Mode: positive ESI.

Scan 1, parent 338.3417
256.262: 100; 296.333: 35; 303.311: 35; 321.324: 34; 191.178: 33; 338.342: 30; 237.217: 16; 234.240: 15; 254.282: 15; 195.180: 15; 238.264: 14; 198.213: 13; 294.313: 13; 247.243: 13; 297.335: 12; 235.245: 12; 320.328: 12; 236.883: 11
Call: Tentative composition C22H44NO+. Much of the strong signal is not assigned to this ion. tR 9.2 min.

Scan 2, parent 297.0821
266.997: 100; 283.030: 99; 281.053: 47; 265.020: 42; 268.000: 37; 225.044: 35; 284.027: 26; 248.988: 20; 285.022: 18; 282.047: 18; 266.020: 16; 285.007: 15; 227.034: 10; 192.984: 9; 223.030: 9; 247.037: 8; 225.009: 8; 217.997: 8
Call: Likely siloxane background ion. A better scan would help confirm this. tR 7.1 min.

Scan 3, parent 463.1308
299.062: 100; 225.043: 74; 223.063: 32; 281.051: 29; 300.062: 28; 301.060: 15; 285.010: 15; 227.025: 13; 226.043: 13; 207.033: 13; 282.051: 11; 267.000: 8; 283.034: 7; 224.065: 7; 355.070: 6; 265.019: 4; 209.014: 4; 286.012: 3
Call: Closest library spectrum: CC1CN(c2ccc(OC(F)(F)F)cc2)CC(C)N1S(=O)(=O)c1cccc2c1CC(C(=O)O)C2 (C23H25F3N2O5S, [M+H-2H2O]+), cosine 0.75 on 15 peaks; too weak to name it. No confident formula. tR 7.8 min.

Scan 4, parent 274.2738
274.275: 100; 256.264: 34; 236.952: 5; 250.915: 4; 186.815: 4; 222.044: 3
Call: Ion C16H36NO2+, likely [M+H]+ of C16H35NO2; structure open. tR 5.3 min.

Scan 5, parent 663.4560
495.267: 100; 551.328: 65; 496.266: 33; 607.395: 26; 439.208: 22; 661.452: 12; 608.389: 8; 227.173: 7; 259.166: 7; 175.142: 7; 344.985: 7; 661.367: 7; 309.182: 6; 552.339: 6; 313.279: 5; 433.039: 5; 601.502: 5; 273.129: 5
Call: [M+H]+ of C42H63O4P; a weak lead is Tris(2,4-di-tert-butylphenyl)phosphate, CC(C)(C)c1ccc(OP(=O)(Oc2ccc(C(C)(C)C)cc2C(C)(C)C)Oc2ccc(C(C)(C)C)cc2C(C)(C)C)c(C(C)(C)C)c1 or something close to it. A better scan would help confirm this. tR 10.0 min.
Chance of each structure for C42H63O4P [M+H]+: Tris(2,4-di-tert-butylphenyl)phosphate, CC(C)(C)c1ccc(OP(=O)(Oc2ccc(C(C)(C)C)cc2C(C)(C)C)Oc2ccc(C(C)(C)C)cc2C(C)(C)C)c(C(C)(C)C)c1, p=38%; tris(2,6-ditert-butylphenyl) phosphate, CC(C)(C)c1cccc(C(C)(C)C)c1OP(=O)(Oc1c(C(C)(C)C)cccc1C(C)(C)C)Oc1c(C(C)(C)C)cccc1C(C)(C)C, p=5%; tris(2,5-ditert-butylphenyl) phosphate, CC(C)(C)c1ccc(C(C)(C)C)c(OP(=O)(Oc2cc(C(C)(C)C)ccc2C(C)(C)C)Oc2cc(C(C)(C)C)ccc2C(C)(C)C)c1, p=4%; other, p=53%

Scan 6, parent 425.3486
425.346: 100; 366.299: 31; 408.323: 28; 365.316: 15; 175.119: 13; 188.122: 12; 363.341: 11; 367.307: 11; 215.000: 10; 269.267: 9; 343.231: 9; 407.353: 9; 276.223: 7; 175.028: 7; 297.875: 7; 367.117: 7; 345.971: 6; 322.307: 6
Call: Ion C23H45N4O3+, likely [M+H]+ of C23H44N4O3; structure open. tR 6.3 min.

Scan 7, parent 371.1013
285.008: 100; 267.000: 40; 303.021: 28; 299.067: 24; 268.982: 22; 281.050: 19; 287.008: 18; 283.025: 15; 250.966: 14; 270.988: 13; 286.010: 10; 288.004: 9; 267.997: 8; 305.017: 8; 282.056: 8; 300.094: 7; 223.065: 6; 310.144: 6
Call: Likely siloxane background ion. tR 8.5 min.

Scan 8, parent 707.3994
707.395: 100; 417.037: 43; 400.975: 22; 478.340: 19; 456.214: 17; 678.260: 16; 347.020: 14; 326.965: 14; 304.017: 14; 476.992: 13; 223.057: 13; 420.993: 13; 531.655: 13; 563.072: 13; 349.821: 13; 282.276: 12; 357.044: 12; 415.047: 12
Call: Tentative composition C36H60NaO12+. Another ion of the same compound would help confirm this. tR 7.9 min.

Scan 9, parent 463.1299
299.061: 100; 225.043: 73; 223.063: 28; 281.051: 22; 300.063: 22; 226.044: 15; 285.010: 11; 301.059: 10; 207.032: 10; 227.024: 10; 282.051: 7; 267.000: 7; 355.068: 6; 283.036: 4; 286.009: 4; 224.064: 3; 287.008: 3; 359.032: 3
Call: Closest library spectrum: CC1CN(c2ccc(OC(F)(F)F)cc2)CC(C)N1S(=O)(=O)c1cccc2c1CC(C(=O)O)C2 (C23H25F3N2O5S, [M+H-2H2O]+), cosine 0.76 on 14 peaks; too weak to name it. No confident formula. tR 7.8 min.

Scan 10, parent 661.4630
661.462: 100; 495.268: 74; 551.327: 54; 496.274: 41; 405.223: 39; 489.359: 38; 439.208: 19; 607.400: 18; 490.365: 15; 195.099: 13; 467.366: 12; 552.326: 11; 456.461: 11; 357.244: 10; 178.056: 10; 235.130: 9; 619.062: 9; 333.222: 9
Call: Tentative composition C37H66NaO8+. This spectrum alone may not be enough to confirm it. Much of the strong signal is not assigned to this ion. tR 9.9 min.

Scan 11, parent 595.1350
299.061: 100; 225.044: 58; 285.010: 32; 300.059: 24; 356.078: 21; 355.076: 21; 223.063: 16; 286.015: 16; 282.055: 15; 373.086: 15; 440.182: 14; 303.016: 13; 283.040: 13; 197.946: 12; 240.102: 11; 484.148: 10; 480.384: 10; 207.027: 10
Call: Likely siloxane background ion. A better scan would help confirm this. tR 8.2 min.

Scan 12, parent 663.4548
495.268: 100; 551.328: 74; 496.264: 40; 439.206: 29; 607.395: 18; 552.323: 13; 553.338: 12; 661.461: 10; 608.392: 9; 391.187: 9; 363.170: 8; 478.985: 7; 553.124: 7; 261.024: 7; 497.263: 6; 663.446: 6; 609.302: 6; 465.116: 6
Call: Composition C42H64O4P+; not identified further. A better scan would help confirm this. tR 10.0 min.

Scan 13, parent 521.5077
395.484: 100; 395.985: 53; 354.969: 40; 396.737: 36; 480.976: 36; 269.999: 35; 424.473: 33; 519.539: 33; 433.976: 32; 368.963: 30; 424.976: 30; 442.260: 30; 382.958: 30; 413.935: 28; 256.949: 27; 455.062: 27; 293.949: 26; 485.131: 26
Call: Likely inorganic or metal-containing ion. tR 4.5 min.

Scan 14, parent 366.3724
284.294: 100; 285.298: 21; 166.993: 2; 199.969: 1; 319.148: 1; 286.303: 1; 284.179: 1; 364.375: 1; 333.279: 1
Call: [M+H]+ of C24H47NO; a weak lead is N-cyclohexyloctadecanamide, CCCCCCCCCCCCCCCCCC(=O)NC1CCCCC1 or something close to it. tR 9.7 min.
Chance of each structure for C24H47NO [M+H]+: N-cyclohexyloctadecanamide, CCCCCCCCCCCCCCCCCC(=O)NC1CCCCC1, p=66%; other, p=34%

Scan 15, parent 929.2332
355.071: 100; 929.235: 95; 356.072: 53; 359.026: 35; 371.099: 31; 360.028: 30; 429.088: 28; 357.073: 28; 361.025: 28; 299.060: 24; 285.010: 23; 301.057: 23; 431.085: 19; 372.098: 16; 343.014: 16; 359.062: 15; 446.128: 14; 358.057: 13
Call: Likely siloxane background ion. tR 9.7 min.

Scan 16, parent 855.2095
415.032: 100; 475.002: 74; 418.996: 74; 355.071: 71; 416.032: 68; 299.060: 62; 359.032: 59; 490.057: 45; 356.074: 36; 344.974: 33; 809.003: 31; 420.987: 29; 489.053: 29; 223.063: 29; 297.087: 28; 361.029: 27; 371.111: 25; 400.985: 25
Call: Tentative composition C42H40NaO18+. tR 9.1 min.

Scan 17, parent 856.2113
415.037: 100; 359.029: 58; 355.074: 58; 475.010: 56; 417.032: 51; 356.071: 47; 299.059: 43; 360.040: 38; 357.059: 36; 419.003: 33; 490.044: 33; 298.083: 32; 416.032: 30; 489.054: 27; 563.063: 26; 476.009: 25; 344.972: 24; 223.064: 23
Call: Tentative composition C42H40NaO18+. What was isolated is the M+1 isotope of that ion. tR 9.0 min.

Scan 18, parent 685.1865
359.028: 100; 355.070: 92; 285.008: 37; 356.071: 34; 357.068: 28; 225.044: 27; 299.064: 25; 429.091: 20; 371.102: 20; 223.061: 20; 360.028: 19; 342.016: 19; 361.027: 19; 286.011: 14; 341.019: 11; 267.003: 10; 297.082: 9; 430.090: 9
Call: Likely siloxane background ion. tR 9.6 min.

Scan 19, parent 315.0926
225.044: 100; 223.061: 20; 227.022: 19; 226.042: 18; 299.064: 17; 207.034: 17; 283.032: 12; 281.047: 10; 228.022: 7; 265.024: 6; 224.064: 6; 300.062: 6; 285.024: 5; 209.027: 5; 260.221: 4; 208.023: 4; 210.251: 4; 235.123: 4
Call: Likely siloxane background ion. tR 6.2 min.

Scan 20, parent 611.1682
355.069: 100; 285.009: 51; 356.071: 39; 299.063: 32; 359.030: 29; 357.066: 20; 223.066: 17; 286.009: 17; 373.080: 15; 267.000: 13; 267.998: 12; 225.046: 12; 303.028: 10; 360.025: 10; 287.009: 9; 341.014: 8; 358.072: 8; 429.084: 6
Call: Likely siloxane background ion. tR 9.1 min.

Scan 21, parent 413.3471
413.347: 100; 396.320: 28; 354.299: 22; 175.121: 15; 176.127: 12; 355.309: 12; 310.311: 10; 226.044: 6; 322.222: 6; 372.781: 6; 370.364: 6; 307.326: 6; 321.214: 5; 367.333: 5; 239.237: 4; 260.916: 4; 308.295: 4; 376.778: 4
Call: Ion C22H45N4O3+, likely [M+H]+ of C22H44N4O3; structure open. A better scan would help confirm this. tR 6.4 min.
Chance of each structure for C22H44N4O3 [M+H]+: N=C(N)NCCCCNC(=O)CCCCCCCCCCCCCCCC(=O)O (in silico), p=8%; C16:0 N-Acyl Arginine, CCCCCCCCCCCCCCCC(=O)NC(CCCN=C(N)N)C(=O)O, p=4%; other, p=88%

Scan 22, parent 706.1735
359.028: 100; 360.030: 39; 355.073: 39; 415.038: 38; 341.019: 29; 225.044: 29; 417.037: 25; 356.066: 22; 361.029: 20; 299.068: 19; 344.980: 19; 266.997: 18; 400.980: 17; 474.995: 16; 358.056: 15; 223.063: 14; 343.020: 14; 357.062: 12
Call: Likely siloxane background ion. A better scan would help confirm this. tR 8.2 min.

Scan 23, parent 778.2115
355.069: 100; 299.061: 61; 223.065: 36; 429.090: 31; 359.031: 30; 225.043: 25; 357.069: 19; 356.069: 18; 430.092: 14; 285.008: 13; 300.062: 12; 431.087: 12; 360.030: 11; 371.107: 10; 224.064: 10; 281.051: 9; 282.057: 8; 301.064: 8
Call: Likely siloxane background ion. tR 9.2 min.

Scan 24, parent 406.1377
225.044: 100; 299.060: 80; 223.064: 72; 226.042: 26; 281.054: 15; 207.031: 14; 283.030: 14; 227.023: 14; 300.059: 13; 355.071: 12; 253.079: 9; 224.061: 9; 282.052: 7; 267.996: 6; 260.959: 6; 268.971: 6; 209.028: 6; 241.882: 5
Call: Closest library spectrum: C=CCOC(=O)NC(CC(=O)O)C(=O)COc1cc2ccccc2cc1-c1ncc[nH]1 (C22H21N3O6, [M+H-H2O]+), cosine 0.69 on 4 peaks; too weak to name it. No confident formula. tR 7.1 min.

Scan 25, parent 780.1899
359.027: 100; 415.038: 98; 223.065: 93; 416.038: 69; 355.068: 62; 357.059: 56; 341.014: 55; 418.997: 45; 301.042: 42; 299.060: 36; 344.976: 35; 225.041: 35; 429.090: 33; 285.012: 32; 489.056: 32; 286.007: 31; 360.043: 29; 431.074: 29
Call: Likely siloxane background ion. tR 8.6 min.

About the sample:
Instrument: maXis
Run details: run type: blank; method: C18 reversed phase, ESI, maXis Q-TOF
Title: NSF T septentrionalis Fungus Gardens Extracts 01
